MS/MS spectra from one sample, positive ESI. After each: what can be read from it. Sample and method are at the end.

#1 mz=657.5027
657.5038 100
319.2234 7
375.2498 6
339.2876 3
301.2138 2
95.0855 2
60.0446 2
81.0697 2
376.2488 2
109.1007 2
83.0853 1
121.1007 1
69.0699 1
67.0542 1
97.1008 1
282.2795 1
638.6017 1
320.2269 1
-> Tentative composition C39H70NaO6+. Eluted at 10.2 min.
Peak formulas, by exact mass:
  67.0542 C5H7+
  69.0699 C5H9+
  81.0697 C6H9+
  83.0853 C6H11+
  95.0855 C7H11+
  97.1008 C7H13+
  109.1007 C8H13+
  121.1007 C9H13+
  301.2138 C18H30NaO2+
  319.2234 C18H32NaO3+
  339.2876 C21H39O3+
  375.2498 C21H36NaO4+
  657.5038 C39H70NaO6+ precursor

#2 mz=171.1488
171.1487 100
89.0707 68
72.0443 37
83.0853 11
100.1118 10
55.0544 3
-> Likely formula C9H18N2O ([M+H]+, ion C9H19N2O+). Eluted at 10.2 min.
Candidates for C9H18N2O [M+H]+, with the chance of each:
  3-Cyclohexyl-1,1-dimethylurea, CN(C)C(=O)NC1CCCCC1, p=28%
  not listed, p=72%
Peak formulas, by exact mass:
  55.0544 C4H7+
  72.0443 C3H6NO+ loss of C6H13N
  83.0853 C6H11+ loss of C3H8N2O
  89.0707 C3H9N2O+ loss of C6H10
  100.1118 C6H14N+ loss of C3H5NO
  171.1487 C9H19N2O+ precursor

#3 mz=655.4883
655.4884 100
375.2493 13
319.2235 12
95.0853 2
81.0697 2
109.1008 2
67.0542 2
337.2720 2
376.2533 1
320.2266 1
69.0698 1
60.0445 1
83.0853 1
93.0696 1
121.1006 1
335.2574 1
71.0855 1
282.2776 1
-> Tentative composition C39H68NaO6+. Eluted at 10.2 min.
Peak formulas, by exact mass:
  67.0542 C5H7+
  69.0698 C5H9+
  71.0855 C5H11+
  81.0697 C6H9+
  83.0853 C6H11+
  93.0696 C7H9+
  95.0853 C7H11+
  109.1008 C8H13+
  121.1006 C9H13+
  319.2235 C18H32NaO3+
  335.2574 C21H35O3+
  337.2720 C21H37O3+
  375.2493 C21H36NaO4+
  655.4884 C39H68NaO6+ precursor

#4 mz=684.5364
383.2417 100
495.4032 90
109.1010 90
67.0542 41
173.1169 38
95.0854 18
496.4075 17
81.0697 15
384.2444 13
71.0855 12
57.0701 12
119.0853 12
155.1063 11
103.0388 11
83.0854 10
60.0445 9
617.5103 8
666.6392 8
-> Tentative composition C39H74NO8+. Eluted at 10.2 min.
Peak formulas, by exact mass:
  57.0701 C4H9+
  67.0542 C5H7+
  71.0855 C5H11+
  81.0697 C6H9+
  83.0854 C6H11+
  95.0854 C7H11+
  103.0388 C4H7O3+
  109.1010 C8H13+
  119.0853 C9H11+
  155.1063 C9H15O2+
  173.1169 C9H17O3+
  383.2417 C21H35O6+
  495.4032 C30H55O5+

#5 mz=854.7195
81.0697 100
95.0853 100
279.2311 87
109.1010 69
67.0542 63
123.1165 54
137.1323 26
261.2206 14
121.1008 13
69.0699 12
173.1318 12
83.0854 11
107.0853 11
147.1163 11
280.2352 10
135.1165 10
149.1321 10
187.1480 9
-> Likely formula C54H92O6 ([M+NH4]+, ion C54H96NO6+). Class: Glycerolipids. This scan alone may not settle the call. Eluted at 10.3 min.
Peak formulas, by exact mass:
  67.0542 C5H7+
  69.0699 C5H9+
  81.0697 C6H9+
  83.0854 C6H11+
  95.0853 C7H11+
  107.0853 C8H11+
  109.1010 C8H13+
  121.1008 C9H13+
  123.1165 C9H15+
  135.1165 C10H15+
  137.1323 C10H17+
  147.1163 C11H15+
  149.1321 C11H17+
  173.1318 C13H17+
  187.1480 C14H19+
  261.2206 C18H29O+
  279.2311 C18H31O2+

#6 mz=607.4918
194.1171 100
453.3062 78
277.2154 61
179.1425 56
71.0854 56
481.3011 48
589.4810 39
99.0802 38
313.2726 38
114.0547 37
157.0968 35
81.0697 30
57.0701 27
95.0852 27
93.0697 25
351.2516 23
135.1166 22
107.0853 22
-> Composition C37H67O6+; not identified further. Eluted at 10.3 min.
Peak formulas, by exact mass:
  57.0701 C4H9+
  71.0854 C5H11+
  81.0697 C6H9+
  93.0697 C7H9+
  95.0852 C7H11+
  99.0802 C6H11O+
  107.0853 C8H11+
  135.1166 C10H15+
  179.1425 C12H19O+
  277.2154 C18H29O2+
  313.2726 C19H37O3+
  351.2516 C21H35O4+
  589.4810 C37H65O5+ loss of H2O

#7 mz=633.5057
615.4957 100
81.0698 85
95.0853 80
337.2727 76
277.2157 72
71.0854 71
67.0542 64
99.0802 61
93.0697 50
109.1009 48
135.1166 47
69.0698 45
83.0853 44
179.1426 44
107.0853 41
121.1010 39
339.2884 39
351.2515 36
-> Tentative composition C39H69O6+. Eluted at 10.3 min.
Peak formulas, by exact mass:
  67.0542 C5H7+
  69.0698 C5H9+
  71.0854 C5H11+
  81.0698 C6H9+
  83.0853 C6H11+
  93.0697 C7H9+
  95.0853 C7H11+
  99.0802 C6H11O+
  107.0853 C8H11+
  109.1009 C8H13+
  121.1010 C9H13+
  135.1166 C10H15+
  179.1426 C12H19O+
  277.2157 C18H29O2+
  337.2727 C21H37O3+
  339.2884 C21H39O3+
  351.2515 C21H35O4+
  615.4957 C39H67O5+ loss of H2O

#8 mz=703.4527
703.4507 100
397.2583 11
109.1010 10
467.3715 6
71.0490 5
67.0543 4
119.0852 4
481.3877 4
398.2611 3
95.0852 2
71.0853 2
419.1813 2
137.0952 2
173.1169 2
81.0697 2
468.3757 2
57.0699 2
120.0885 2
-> Tentative composition C42H64NaO7+. This ion alone may not settle the call. Eluted at 10.3 min.
Peak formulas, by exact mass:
  57.0699 C4H9+
  67.0543 C5H7+
  71.0490 C4H7O+
  71.0853 C5H11+
  81.0697 C6H9+
  95.0852 C7H11+
  109.1010 C8H13+
  119.0852 C9H11+
  137.0952 C9H13O+
  173.1169 C9H17O3+
  397.2583 C22H37O6+
  419.1813 C24H28NaO5+
  481.3877 C29H53O5+
  703.4507 C42H64NaO7+ precursor

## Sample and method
Organism or sample type: Alternaria
Acquired on: Q Exactive
Study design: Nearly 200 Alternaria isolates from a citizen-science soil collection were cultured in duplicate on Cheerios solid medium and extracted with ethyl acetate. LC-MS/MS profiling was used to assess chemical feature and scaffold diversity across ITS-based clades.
This injection: extract: ethyl acetate; method: C18 reverse phase, positive ESI, Q Exactive; material: fungal culture extract; time: 3 weeks
Project: Chemical and Genetic Fungal Diversity
Keywords: LCMS, ALTERNARIA
Accession: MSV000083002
